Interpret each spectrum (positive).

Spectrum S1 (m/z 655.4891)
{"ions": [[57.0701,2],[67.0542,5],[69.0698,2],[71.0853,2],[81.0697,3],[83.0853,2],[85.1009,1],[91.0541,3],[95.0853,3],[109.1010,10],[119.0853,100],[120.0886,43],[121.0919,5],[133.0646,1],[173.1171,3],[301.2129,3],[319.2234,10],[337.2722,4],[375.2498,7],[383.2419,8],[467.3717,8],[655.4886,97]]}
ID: Ion formula probably C39H68NaO6+. Observed at 9.9 min.
Peaks:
- 67.0542 = C5H7+
- 109.1010 = C8H13+
- 119.0853 = C9H11+
- 319.2234 = C18H32NaO3+
- 375.2498 = C21H36NaO4+
- 383.2419 = C21H35O6+
- 467.3717 = C28H51O5+ (loss of C11H17NaO)
- 655.4886 = C39H68NaO6+ precursor

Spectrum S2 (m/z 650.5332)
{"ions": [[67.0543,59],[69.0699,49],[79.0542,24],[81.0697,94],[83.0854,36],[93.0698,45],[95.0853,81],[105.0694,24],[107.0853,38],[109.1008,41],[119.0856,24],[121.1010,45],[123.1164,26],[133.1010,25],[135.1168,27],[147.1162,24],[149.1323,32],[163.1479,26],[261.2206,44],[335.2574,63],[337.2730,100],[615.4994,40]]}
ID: Ion formula probably C39H72NO6+. Observed at 9.9 min.
Peaks:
- 67.0543 = C5H7+
- 69.0699 = C5H9+
- 79.0542 = C6H7+
- 81.0697 = C6H9+
- 83.0854 = C6H11+
- 93.0698 = C7H9+
- 95.0853 = C7H11+
- 105.0694 = C8H9+
- 107.0853 = C8H11+
- 109.1008 = C8H13+
- 119.0856 = C9H11+
- 121.1010 = C9H13+
- 123.1164 = C9H15+
- 133.1010 = C10H13+
- 135.1168 = C10H15+
- 147.1162 = C11H15+
- 149.1323 = C11H17+
- 163.1479 = C12H19+
- 261.2206 = C18H29O+
- 335.2574 = C21H35O3+
- 337.2730 = C21H37O3+

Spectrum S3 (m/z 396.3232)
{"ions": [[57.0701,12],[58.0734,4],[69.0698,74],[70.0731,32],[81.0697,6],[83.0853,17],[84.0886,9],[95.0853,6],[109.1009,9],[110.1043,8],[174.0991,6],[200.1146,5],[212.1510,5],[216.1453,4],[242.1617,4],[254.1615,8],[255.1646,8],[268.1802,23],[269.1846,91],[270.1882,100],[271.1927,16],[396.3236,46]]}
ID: Small ions: 109.1009 C8H13+, 95.0853 C7H11+, 83.0853 C6H11+, 81.0697 C6H9+, 69.0698 C5H9+, 57.0701 C4H9+. Observed at 9.9 min.

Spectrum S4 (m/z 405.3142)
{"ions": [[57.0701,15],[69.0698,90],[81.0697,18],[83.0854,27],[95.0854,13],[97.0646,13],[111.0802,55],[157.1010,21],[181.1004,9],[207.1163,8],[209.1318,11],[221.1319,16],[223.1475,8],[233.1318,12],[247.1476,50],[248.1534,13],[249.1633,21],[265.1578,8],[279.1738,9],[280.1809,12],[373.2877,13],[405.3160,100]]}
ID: Ion formula probably C29H41O+. This ion alone may not settle the call. Observed at 9.9 min.
Peaks:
- 57.0701 = C4H9+
- 69.0698 = C5H9+
- 81.0697 = C6H9+
- 83.0854 = C6H11+
- 95.0854 = C7H11+
- 97.0646 = C6H9O+
- 111.0802 = C7H11O+
- 157.1010 = C12H13+
- 181.1004 = C14H13+
- 207.1163 = C16H15+ (loss of C13H26O)
- 209.1318 = C16H17+ (loss of C13H24O)
- 221.1319 = C17H17+ (loss of C12H24O)
- 223.1475 = C17H19+ (loss of C12H22O)
- 233.1318 = C18H17+ (loss of C11H24O)
- 247.1476 = C19H19+ (loss of C10H22O)
- 249.1633 = C19H21+ (loss of C10H20O)
- 265.1578 = C19H21O+ (loss of C10H20)
- 279.1738 = C20H23O+ (loss of C9H18)
- 280.1809 = C20H24O+•
- 373.2877 = C28H37+ (loss of CH4O)
- 405.3160 = C29H41O+ precursor

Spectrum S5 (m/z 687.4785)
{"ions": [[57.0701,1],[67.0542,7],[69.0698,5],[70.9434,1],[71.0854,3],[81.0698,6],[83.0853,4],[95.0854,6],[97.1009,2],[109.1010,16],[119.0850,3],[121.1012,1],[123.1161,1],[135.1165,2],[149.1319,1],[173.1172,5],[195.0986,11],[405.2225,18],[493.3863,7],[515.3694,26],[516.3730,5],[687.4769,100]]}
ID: Ion formula probably C39H68NaO8+. Observed at 9.9 min.
Peaks:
- 57.0701 = C4H9+
- 67.0542 = C5H7+
- 69.0698 = C5H9+
- 71.0854 = C5H11+
- 81.0698 = C6H9+
- 83.0853 = C6H11+
- 95.0854 = C7H11+
- 97.1009 = C7H13+
- 109.1010 = C8H13+
- 119.0850 = C9H11+
- 121.1012 = C9H13+
- 123.1161 = C9H15+
- 135.1165 = C10H15+
- 149.1319 = C11H17+
- 173.1172 = C9H17O3+
- 195.0986 = C9H16NaO3+
- 405.2225 = C21H34NaO6+
- 515.3694 = C30H52NaO5+ (loss of C9H16O3)
- 687.4769 = C39H68NaO8+ precursor

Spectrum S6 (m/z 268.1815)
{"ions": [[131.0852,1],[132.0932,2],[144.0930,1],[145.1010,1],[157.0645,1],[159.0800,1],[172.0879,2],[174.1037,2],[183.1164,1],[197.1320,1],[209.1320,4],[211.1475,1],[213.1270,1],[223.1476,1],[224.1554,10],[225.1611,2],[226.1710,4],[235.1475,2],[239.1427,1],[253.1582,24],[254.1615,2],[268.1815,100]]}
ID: Likely calcium adduct ion: CaC13H28N2O+. Observed at 9.9 min.

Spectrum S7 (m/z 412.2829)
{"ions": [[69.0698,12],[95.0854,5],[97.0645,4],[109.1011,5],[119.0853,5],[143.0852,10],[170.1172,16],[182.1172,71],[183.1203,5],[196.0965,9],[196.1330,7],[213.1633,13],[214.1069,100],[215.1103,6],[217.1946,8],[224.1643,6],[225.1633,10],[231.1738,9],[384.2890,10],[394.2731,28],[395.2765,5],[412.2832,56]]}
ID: Composition C26H38NO3+; not identified further. Class: Prenol lipids. Observed at 9.9 min.
Peaks:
- 69.0698 = C5H9+
- 95.0854 = C7H11+
- 109.1011 = C8H13+
- 119.0853 = C9H11+
- 143.0852 = C11H11+
- 170.1172 = C9H16NO2+
- 182.1172 = C10H16NO2+
- 196.0965 = C10H14NO3+
- 196.1330 = C11H18NO2+
- 213.1633 = C16H21+ (loss of C10H17NO3)
- 217.1946 = C16H25+ (loss of C10H13NO3)
- 224.1643 = C13H22NO2+ (loss of C13H16O)
- 225.1633 = C17H21+ (loss of C9H17NO3)
- 231.1738 = C16H23O+ (loss of C10H15NO2)
- 384.2890 = C25H38NO2+ (loss of CO)
- 394.2731 = C26H36NO2+ (loss of H2O)
- 412.2832 = C26H38NO3+ precursor

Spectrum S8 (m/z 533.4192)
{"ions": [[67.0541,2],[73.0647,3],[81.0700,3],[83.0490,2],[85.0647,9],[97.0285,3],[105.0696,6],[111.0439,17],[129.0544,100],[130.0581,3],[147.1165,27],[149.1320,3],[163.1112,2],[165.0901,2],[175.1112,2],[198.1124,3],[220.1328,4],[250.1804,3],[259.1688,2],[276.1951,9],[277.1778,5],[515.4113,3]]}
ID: Ion formula probably C33H57O5+. Observed at 10.0 min.
Peaks:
- 85.0647 = C5H9O+
- 105.0696 = C8H9+
- 111.0439 = C6H7O2+
- 129.0544 = C6H9O3+
- 147.1165 = C11H15+

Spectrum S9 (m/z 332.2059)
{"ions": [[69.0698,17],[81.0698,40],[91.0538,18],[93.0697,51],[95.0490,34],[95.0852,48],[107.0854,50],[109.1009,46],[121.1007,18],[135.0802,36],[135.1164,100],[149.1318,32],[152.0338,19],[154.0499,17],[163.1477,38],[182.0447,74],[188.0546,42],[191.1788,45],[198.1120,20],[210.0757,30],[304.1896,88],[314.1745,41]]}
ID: Ion formula probably C16H30NO6+. This scan alone may not settle the call. Observed at 10.0 min.
Peaks:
- 69.0698 = C5H9+
- 81.0698 = C6H9+
- 91.0538 = C7H7+
- 93.0697 = C7H9+
- 95.0490 = C6H7O+
- 95.0852 = C7H11+
- 107.0854 = C8H11+
- 109.1009 = C8H13+
- 121.1007 = C9H13+
- 135.0802 = C9H11O+ (loss of C7H19NO5)
- 135.1164 = C10H15+ (loss of C6H15NO6)
- 149.1318 = C11H17+ (loss of C5H13NO6)
- 152.0338 = C7H6NO3+ (loss of C9H24O3)
- 154.0499 = C7H8NO3+ (loss of C9H22O3)
- 163.1477 = C12H19+ (loss of C4H11NO6)
- 182.0447 = C8H8NO4+ (loss of C8H22O2)
- 188.0546 = C7H10NO5+ (loss of C9H20O)
- 191.1788 = C14H23+ (loss of C2H7NO6)
- 198.1120 = C10H16NO3+ (loss of C6H14O3)

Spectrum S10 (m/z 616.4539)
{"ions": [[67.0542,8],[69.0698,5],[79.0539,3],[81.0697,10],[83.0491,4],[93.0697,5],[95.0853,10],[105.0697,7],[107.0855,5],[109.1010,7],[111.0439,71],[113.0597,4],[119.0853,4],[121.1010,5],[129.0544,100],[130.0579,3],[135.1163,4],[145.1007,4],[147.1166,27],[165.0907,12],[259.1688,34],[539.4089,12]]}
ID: Small ions: 147.1166 C11H15+, 129.0544 C6H9O3+, 111.0439 C6H7O2+, 109.1010 C8H13+, 107.0855 C8H11+, 105.0697 C8H9+, 95.0853 C7H11+, 93.0697 C7H9+, 81.0697 C6H9+, 67.0542 C5H7+. Tentative formulas, best first: C37H62NO6+ (score 0.30, explains 100%). Observed at 10.0 min.

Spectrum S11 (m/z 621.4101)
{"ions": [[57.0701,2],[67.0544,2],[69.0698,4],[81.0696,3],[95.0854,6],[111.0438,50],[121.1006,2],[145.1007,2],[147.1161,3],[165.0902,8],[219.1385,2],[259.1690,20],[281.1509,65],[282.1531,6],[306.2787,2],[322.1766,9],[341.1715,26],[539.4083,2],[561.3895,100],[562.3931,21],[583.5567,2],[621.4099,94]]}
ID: Mass differences fit C2H4O2 to 561.3895. Small ions: 111.0438 C6H7O2+, 95.0854 C7H11+. Observed at 10.0 min.

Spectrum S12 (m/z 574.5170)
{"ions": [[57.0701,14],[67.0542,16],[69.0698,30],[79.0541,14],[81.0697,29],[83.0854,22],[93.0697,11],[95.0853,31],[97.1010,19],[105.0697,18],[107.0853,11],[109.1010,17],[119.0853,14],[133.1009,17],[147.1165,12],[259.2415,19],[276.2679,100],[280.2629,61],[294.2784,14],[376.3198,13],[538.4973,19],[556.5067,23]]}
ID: Ion formula probably C37H68NO3+. Observed at 10.0 min.
Peaks:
- 57.0701 = C4H9+
- 67.0542 = C5H7+
- 69.0698 = C5H9+
- 79.0541 = C6H7+
- 81.0697 = C6H9+
- 83.0854 = C6H11+
- 93.0697 = C7H9+
- 95.0853 = C7H11+
- 97.1010 = C7H13+
- 105.0697 = C8H9+
- 107.0853 = C8H11+
- 109.1010 = C8H13+
- 119.0853 = C9H11+
- 133.1009 = C10H13+
- 147.1165 = C11H15+
- 259.2415 = C19H31+
- 276.2679 = C19H34N+
- 280.2629 = C18H34NO+
- 294.2784 = C19H36NO+
- 376.3198 = C24H42NO2+ (loss of C13H26O)
- 538.4973 = C37H64NO+ (loss of 2 H2O)
- 556.5067 = C37H66NO2+ (loss of H2O)

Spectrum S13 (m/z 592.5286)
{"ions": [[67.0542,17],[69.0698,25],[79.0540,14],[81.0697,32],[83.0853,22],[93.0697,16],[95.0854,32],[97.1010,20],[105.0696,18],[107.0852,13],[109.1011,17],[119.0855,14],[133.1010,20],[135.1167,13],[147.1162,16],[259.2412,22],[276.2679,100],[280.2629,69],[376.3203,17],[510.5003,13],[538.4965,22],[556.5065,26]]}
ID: Ion formula probably C37H70NO4+. Observed at 10.0 min.
Peaks:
- 67.0542 = C5H7+
- 69.0698 = C5H9+
- 79.0540 = C6H7+
- 81.0697 = C6H9+
- 83.0853 = C6H11+
- 93.0697 = C7H9+
- 95.0854 = C7H11+
- 97.1010 = C7H13+
- 105.0696 = C8H9+
- 107.0852 = C8H11+
- 109.1011 = C8H13+
- 119.0855 = C9H11+
- 133.1010 = C10H13+
- 135.1167 = C10H15+
- 147.1162 = C11H15+
- 259.2412 = C19H31+
- 276.2679 = C19H34N+
- 280.2629 = C18H34NO+
- 376.3203 = C24H42NO2+
- 538.4965 = C37H64NO+ (loss of 3 H2O)
- 556.5065 = C37H66NO2+ (loss of 2 H2O)

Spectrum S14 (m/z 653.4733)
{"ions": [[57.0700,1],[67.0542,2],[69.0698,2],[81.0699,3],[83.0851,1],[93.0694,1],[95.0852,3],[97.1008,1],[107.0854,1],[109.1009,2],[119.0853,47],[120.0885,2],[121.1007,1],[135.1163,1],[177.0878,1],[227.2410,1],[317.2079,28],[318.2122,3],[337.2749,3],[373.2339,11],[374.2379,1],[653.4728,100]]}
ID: Ion formula probably C39H66NaO6+. Observed at 10.0 min.
Peaks:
- 67.0542 = C5H7+
- 81.0699 = C6H9+
- 95.0852 = C7H11+
- 119.0853 = C9H11+
- 317.2079 = C18H30NaO3+
- 373.2339 = C21H34NaO4+
- 653.4728 = C39H66NaO6+ precursor

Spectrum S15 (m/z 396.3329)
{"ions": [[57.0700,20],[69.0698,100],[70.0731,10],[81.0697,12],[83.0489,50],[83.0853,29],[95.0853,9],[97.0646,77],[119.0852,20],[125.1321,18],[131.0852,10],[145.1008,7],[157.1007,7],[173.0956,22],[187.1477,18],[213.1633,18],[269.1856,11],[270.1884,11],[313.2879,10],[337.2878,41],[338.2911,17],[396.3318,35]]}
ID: Small ions: 157.1007 C12H13+, 145.1008 C11H13+, 131.0852 C10H11+, 125.1321 C9H17+, 119.0852 C9H11+, 97.0646 C6H9O+, 95.0853 C7H11+, 83.0853 C6H11+, 83.0489 C5H7O+, 81.0697 C6H9+, 69.0698 C5H9+, 57.0700 C4H9+. Observed at 10.0 min.

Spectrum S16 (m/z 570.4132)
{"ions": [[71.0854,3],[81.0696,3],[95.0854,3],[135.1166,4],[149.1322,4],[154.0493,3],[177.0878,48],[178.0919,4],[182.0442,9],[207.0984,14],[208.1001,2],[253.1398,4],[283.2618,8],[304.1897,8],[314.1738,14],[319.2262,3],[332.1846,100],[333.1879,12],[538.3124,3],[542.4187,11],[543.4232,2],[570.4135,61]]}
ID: Likely formula C35H55NO5 ([M+H]+, ion C35H56NO5+). Observed at 10.0 min.
Peaks:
- 135.1166 = C10H15+
- 182.0442 = C8H8NO4+
- 283.2618 = C18H35O2+
- 304.1897 = C18H26NO3+
- 314.1738 = C19H24NO3+
- 332.1846 = C19H26NO4+
- 542.4187 = C34H56NO4+ (loss of CO)
- 570.4135 = C35H56NO5+ precursor
Chance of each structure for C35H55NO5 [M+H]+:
- CCCCCCCCCCCCCCCC(=O)OCCNc1cc(C2C(C)C=CC3CCCCC32)oc(=O)c1C=O (in silico) (9%)
- CCCCCCCCCCCCCCCC(=O)OCCNC=C1C(=O)C=C(C2C(C)C=CC3CCCCC32)OC1=O (in silico) (4%)
- none of these (87%)

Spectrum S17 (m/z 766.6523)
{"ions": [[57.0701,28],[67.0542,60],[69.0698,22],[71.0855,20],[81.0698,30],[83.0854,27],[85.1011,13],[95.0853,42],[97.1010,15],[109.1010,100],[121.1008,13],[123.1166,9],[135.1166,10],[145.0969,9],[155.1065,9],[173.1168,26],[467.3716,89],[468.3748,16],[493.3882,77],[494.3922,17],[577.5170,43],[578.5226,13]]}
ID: Ion formula probably C46H88NO7+. Observed at 10.1 min.
Peaks:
- 57.0701 = C4H9+
- 67.0542 = C5H7+
- 69.0698 = C5H9+
- 71.0855 = C5H11+
- 81.0698 = C6H9+
- 83.0854 = C6H11+
- 85.1011 = C6H13+
- 95.0853 = C7H11+
- 97.1010 = C7H13+
- 109.1010 = C8H13+
- 121.1008 = C9H13+
- 123.1166 = C9H15+
- 135.1166 = C10H15+
- 155.1065 = C9H15O2+
- 173.1168 = C9H17O3+
- 467.3716 = C28H51O5+
- 493.3882 = C30H53O5+
- 577.5170 = C37H69O4+ (loss of C9H19NO3)

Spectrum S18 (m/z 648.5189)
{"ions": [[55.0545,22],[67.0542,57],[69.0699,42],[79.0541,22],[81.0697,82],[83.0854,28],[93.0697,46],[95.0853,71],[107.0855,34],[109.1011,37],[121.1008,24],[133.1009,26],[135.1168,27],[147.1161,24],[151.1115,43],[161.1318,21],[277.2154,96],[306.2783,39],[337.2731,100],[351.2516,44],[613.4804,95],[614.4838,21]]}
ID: Ion formula probably C39H70NO6+. Observed at 10.1 min.
Peaks:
- 55.0545 = C4H7+
- 67.0542 = C5H7+
- 69.0699 = C5H9+
- 79.0541 = C6H7+
- 81.0697 = C6H9+
- 83.0854 = C6H11+
- 93.0697 = C7H9+
- 95.0853 = C7H11+
- 107.0855 = C8H11+
- 109.1011 = C8H13+
- 121.1008 = C9H13+
- 133.1009 = C10H13+
- 135.1168 = C10H15+
- 147.1161 = C11H15+
- 151.1115 = C10H15O+
- 161.1318 = C12H17+
- 277.2154 = C18H29O2+
- 306.2783 = C20H36NO+
- 337.2731 = C21H37O3+
- 351.2516 = C21H35O4+
- 613.4804 = C39H65O5+ (loss of H2O + NH3)

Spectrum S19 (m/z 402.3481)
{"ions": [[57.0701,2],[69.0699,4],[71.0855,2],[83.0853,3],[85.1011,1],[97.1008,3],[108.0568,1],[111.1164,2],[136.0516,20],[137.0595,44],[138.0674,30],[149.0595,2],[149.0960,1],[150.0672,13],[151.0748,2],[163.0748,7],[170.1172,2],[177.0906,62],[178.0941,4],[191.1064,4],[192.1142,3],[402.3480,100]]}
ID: Small ions: 137.0595 C8H9O2+, 83.0853 C6H11+, 69.0699 C5H9+. Tentative formulas, best first: C23H49NO2P+ (score 0.13, explains 96%). Observed at 10.1 min.

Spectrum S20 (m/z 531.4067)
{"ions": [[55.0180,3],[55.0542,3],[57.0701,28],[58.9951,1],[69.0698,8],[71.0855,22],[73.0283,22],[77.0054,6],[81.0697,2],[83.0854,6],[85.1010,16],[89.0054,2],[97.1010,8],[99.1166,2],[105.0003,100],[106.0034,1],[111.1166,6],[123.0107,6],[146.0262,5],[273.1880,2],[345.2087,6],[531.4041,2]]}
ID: [M+H]+ of C30H58O5S; probably CCCCCCCCCCCCOC(=O)CCSCCC(=O)OCCCCCCC(O)CCCCC or a near isomer. Class: Carboxylic acids and derivatives. Observed at 10.1 min.
Peaks:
- 57.0701 = C4H9+
- 69.0698 = C5H9+
- 71.0855 = C5H11+
- 73.0283 = C3H5O2+
- 77.0054 = C2H5OS+
- 83.0854 = C6H11+
- 85.1010 = C6H13+
- 97.1010 = C7H13+
- 105.0003 = C3H5O2S+
- 111.1166 = C8H15+
- 123.0107 = C3H7O3S+
- 345.2087 = C18H33O4S+ (loss of C12H26O)
- 531.4041 = C30H59O5S+ precursor
Chance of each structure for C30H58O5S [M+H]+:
- Didodecyl 3,3'-sulphinylbispropionate, CCCCCCCCCCCCOC(=O)CC[S+]([O-])CCC(=O)OCCCCCCCCCCCC (30%)
- CCCCCCCCCCCCOC(=O)CCSCCC(=O)OCCCCCCC(O)CCCCC (5%)
- CCCCCCCCCCCCOC(=O)CCSCC(O)C(=O)OCCCCCCCCCCCC (4%)
- CC(C)CCCCCCCCCOC(=O)CC[S+]([O-])CCC(=O)OCCCCCCCCCC(C)C (in silico) (3%)
- CCCCCCCCCCCCOC(=O)CCSCCC(=O)OCCCCCCCCCCCCO (in silico) (3%)
- none of these (55%)

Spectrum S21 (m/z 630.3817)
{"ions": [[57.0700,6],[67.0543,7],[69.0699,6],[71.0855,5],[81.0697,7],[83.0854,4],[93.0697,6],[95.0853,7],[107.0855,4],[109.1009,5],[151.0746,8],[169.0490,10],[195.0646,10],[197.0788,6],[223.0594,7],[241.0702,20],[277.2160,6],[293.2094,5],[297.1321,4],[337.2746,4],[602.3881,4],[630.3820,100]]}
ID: Likely formula C31H53N5O7 ([M+Na]+, ion C31H53N5NaO7+). This scan alone may not settle the call. Observed at 10.1 min.
Peaks:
- 57.0700 = C4H9+
- 67.0543 = C5H7+
- 69.0699 = C5H9+
- 71.0855 = C5H11+
- 81.0697 = C6H9+
- 83.0854 = C6H11+
- 93.0697 = C7H9+
- 95.0853 = C7H11+
- 107.0855 = C8H11+
- 109.1009 = C8H13+
- 151.0746 = C9H11O2+
- 241.0702 = C11H13O6+
- 277.2160 = C18H29O2+
- 337.2746 = C24H35N+•
- 602.3881 = C30H53N5NaO6+ (loss of CO)
- 630.3820 = C31H53N5NaO7+ precursor
Chance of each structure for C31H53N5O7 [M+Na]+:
- CCC(C)C1NC(=O)C2CCCN2C(=O)C(C(C)CC)OC(=O)CCNC(=O)C(C)N(C)C(=O)C(C(C)CC)N(C)C1=O (9%)
- CCC(C)C1N=C(O)C2CCCN2C(=O)C(CC(C)C)OC(=O)CCN=C(O)C(C)N(C)C(=O)C(C(C)CC)N(C)C1=O (8%)
- CCCC1OC(=O)CCNC(=O)C(C)N(C)C(=O)C(C(C)CC)N(C)C(=O)C(C(C)CC)NC(=O)C2C(C)CCN2C1=O (in silico) (4%)
- none of these (79%)

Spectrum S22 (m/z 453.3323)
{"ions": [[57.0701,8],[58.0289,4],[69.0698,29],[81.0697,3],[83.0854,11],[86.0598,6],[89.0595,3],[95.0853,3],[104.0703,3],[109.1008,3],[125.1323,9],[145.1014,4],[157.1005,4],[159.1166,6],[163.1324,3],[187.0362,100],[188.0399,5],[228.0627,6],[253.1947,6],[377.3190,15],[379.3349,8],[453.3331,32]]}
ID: Small ions: 159.1166 C12H15+, 125.1323 C9H17+, 86.0598 C4H8NO+, 83.0854 C6H11+, 69.0698 C5H9+, 57.0701 C4H9+. Observed at 10.1 min.

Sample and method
Sample origin: Alternaria
Mass spectrometer: Q Exactive
Preparation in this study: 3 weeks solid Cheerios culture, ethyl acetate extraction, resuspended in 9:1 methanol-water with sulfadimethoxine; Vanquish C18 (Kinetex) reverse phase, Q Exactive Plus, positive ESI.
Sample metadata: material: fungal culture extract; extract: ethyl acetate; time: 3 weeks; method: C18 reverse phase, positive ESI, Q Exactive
Dataset: Chemical and Genetic Fungal Diversity
MassIVE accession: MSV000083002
